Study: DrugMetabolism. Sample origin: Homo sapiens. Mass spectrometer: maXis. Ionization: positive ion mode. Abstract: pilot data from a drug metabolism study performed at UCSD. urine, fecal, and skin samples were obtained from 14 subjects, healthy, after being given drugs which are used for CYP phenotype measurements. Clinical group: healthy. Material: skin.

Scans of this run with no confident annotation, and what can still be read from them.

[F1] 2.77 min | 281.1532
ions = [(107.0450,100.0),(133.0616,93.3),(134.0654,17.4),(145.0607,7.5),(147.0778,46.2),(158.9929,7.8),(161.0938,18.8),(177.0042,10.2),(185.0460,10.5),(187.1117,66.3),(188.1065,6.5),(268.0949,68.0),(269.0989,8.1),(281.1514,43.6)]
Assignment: Best ion formula, uncertain: C19H21O2+. Another ion of the same compound would help confirm this. Some main peaks are unassigned, so the spectrum may be mixed.

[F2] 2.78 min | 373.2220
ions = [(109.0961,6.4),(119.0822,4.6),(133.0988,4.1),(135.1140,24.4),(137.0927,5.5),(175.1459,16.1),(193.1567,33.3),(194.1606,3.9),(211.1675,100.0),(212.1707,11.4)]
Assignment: C19H33O7+; most likely C19H32O7 as [M+H]+. No structure assigned. A better scan would help confirm this.
Assigned peaks: 175.1459 C13H19+ | 193.1567 C13H21O+ | 211.1675 C13H23O2+

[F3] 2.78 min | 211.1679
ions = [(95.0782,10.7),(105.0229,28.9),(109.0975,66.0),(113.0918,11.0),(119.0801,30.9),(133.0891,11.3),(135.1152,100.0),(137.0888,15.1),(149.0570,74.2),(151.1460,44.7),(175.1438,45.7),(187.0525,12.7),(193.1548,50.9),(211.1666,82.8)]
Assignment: C13H23O2+; most likely C13H22O2 as [M+H]+. No structure assigned.

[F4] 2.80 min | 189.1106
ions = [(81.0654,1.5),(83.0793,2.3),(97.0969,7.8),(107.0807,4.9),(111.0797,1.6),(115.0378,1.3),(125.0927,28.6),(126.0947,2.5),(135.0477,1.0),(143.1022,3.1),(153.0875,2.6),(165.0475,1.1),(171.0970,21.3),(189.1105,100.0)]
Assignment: Ion formula C9H17O4+; adduct and structure open. A better scan would help confirm this.

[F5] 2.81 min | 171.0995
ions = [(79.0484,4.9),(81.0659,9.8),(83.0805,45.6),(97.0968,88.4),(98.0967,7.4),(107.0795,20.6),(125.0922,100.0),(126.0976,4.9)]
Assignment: Ion formula C9H15O3+; adduct and structure open. A better scan would help confirm this. Some main peaks are unassigned, so the spectrum may be mixed.

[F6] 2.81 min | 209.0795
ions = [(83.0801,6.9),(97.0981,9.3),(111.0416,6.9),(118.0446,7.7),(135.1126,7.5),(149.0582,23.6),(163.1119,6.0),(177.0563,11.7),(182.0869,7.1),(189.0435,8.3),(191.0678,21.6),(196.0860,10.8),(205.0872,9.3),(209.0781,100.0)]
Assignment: Ion formula C11H13O4+; adduct and structure open. A better scan would help confirm this.

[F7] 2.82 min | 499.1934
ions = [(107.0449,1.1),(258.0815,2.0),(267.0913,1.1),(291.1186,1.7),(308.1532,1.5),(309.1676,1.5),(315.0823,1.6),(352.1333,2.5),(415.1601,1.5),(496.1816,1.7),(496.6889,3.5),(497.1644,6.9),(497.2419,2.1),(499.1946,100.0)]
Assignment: Best ion formula, uncertain: C25H32NaO9+. Another ion of the same compound would help confirm this.

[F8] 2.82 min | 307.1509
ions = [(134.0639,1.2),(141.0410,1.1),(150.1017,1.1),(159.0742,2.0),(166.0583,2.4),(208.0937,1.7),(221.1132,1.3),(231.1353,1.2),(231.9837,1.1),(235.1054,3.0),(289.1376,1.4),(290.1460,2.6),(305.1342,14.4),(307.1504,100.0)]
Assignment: Best ion formula, uncertain: C15H24NaO5+. A better scan would help confirm this.

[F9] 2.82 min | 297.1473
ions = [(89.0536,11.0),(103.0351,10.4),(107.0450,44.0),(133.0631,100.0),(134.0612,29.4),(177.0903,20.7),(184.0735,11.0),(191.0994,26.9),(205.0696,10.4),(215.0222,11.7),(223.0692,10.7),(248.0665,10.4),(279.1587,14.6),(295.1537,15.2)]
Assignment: Ion formula C19H21O3+; adduct and structure open. A better scan would help confirm this. Some main peaks are unassigned, so the spectrum may be mixed.

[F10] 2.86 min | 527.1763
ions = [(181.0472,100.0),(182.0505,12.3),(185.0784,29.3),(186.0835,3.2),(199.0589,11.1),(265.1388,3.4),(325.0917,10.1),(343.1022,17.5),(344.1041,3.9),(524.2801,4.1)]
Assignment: [M+H]+ of C24H30O13; a weak lead is COc1cc(C(=O)OCC2OC(Oc3cc(OC)c(OC)c(OC)c3)C(O)C(O)C2O)cc(OC)c1O or something close to it. Likely class: Tannins.
Assigned peaks: 181.0472 C9H9O4+ | 185.0784 C9H13O4+ | 199.0589 C9H11O5+ | 325.0917 C15H17O8+ | 343.1022 C15H19O9+
Possible structures for C24H30O13 [M+H]+ (probability): 12% COc1cc(C(=O)OCC2OC(Oc3cc(OC)c(OC)c(OC)c3)C(O)C(O)C2O)cc(OC)c1O | 4% COc1cc(OC)c(OC2OC(COC(=O)c3cc(OC)c(O)c(OC)c3)C(O)C(O)C2O)c(OC)c1 (in silico) | 84% not listed

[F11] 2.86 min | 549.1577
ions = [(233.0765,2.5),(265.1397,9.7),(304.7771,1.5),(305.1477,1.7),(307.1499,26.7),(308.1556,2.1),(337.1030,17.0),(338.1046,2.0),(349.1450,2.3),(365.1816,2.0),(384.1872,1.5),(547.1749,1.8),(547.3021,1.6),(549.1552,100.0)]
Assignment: Best ion formula, uncertain: C24H30NaO13+. Another ion of the same compound would help confirm this.
Assigned peaks: 233.0765 C11H14NaO4+ | 305.1477 C19H22NaO2+ | 337.1030 C18H18NaO5+ | 549.1552 C24H30NaO13+ (precursor)

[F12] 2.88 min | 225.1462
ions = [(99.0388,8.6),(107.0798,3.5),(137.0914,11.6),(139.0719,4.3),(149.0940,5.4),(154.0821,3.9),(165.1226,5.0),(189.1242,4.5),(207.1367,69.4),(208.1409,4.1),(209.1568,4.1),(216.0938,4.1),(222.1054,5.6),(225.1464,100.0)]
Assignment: C13H21O3+; most likely C13H20O3 as [M+H]+. No structure assigned. A better scan would help confirm this.
Assigned peaks: 149.0940 C10H13O+ | 207.1367 C13H19O2+ | 225.1464 C13H21O3+ (precursor)

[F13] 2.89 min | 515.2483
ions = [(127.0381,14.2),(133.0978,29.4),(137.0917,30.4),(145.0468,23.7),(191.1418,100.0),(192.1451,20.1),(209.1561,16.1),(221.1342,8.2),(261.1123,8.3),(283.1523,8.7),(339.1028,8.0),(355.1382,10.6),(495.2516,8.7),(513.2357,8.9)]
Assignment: C25H39O11+; most likely C25H38O11 as [M+H]+. No structure assigned. A better scan would help confirm this.
Assigned peaks: 127.0381 C6H7O3+ | 191.1418 C13H19O+ | 261.1123 C15H17O4+ | 283.1523 C15H23O5+ | 339.1028 C16H19O8+ | 355.1382 C17H23O8+

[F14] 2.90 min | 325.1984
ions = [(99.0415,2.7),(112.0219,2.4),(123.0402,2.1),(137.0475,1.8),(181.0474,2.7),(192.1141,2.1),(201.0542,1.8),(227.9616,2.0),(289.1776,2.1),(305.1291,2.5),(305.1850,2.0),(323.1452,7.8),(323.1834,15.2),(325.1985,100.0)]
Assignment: Best ion formula, uncertain: C16H30NaO5+. A better scan would help confirm this.

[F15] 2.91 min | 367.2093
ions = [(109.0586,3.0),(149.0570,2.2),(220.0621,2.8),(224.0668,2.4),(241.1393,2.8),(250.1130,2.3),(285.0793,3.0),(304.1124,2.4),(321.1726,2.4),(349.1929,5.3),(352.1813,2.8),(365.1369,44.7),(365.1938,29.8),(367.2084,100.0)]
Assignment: Best ion formula, uncertain: C20H31O6+. A better scan would help confirm this.

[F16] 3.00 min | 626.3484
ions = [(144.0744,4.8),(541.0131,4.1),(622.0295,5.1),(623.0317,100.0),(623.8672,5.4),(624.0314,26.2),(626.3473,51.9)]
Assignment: Best ion formula, uncertain: C32H52NO11+. A better scan would help confirm this. Some main peaks are unassigned, so the spectrum may be mixed.

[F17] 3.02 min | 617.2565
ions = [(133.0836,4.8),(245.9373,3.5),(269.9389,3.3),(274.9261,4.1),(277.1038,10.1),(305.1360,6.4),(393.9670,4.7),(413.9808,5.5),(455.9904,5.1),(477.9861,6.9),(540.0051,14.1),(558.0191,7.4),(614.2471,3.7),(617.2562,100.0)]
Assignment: Best ion formula, uncertain: C30H42NaO12+.

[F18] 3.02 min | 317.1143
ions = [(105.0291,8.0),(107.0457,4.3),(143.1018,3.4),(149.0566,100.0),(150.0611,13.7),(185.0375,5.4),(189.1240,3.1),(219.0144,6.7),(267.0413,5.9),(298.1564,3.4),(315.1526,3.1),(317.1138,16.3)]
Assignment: C19H18NaO3+; most likely C19H18O3 as [M+Na]+. No structure assigned. Another ion of the same compound would help confirm this.
Assigned peaks: 105.0291 C5H6NaO+ | 107.0457 C5H8NaO+ | 149.0566 C7H10NaO2+ | 317.1138 C19H18NaO3+ (precursor)

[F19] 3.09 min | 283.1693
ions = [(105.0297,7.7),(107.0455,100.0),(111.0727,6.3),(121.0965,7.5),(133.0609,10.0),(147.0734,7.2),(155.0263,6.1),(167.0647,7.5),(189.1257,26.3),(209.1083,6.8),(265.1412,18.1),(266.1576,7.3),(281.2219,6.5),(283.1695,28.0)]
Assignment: Best ion formula, uncertain: C19H23O2+. A better scan would help confirm this. Some main peaks are unassigned, so the spectrum may be mixed.

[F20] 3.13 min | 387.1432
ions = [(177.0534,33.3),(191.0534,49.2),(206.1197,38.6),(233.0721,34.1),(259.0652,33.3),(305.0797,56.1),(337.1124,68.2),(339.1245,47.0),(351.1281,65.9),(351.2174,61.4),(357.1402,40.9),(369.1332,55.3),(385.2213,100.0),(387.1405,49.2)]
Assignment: Best ion formula, uncertain: C21H23O7+. A better scan would help confirm this. Some main peaks are unassigned, so the spectrum may be mixed.

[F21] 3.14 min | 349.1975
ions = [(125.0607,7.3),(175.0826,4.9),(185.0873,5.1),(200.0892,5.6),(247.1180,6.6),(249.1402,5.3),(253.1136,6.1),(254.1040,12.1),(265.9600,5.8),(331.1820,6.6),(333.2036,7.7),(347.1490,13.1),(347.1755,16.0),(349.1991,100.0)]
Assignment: Best ion formula, uncertain: C20H29O5+. A better scan would help confirm this.

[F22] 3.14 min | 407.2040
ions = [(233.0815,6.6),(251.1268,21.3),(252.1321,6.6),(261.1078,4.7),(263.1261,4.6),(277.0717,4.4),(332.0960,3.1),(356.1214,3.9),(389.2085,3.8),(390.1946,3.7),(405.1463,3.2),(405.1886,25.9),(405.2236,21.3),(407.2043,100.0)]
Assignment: Best ion formula, uncertain: C22H31O7+. A better scan would help confirm this.

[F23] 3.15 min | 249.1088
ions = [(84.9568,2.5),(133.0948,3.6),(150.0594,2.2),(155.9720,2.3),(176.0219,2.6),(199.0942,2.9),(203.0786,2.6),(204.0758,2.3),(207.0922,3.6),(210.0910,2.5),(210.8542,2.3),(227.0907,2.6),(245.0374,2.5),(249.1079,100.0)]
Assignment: Best ion formula, uncertain: C12H18NaO4+. Another ion of the same compound would help confirm this.

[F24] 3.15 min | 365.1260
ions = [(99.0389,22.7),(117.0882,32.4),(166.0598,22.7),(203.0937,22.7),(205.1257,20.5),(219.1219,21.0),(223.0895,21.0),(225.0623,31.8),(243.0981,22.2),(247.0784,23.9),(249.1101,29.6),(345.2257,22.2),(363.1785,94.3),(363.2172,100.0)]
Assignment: Not annotated.

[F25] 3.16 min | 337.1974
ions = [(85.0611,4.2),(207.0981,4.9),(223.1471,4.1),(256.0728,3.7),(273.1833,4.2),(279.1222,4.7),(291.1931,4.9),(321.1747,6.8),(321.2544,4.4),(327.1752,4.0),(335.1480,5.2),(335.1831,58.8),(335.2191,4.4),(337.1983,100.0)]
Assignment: Formula candidates: C14H29N2O7+ 0.20.

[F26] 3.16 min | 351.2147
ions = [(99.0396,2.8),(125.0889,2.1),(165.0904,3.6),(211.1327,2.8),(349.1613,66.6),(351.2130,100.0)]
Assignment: Best ion formula, uncertain: C18H32NaO5+. A better scan would help confirm this.

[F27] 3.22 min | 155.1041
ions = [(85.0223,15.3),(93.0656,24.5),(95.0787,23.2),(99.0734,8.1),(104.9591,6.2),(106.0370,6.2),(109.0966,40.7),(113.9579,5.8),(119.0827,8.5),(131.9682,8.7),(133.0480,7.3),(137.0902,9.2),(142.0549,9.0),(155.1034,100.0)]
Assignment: Best ion formula, uncertain: C7H16NaO2+.

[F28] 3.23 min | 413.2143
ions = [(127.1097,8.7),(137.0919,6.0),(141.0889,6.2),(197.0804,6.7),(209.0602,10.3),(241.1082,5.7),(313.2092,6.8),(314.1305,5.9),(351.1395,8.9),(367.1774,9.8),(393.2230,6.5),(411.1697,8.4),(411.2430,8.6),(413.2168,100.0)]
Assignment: Ion formula C19H34NaO8+; adduct and structure open. Another ion of the same compound would help confirm this.

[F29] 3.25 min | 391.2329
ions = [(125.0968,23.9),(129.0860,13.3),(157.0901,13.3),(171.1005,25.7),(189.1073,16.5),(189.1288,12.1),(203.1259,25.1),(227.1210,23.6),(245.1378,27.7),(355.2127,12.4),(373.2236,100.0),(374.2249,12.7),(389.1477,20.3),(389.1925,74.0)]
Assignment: Ion formula C19H35O8+; adduct and structure open. A better scan would help confirm this.
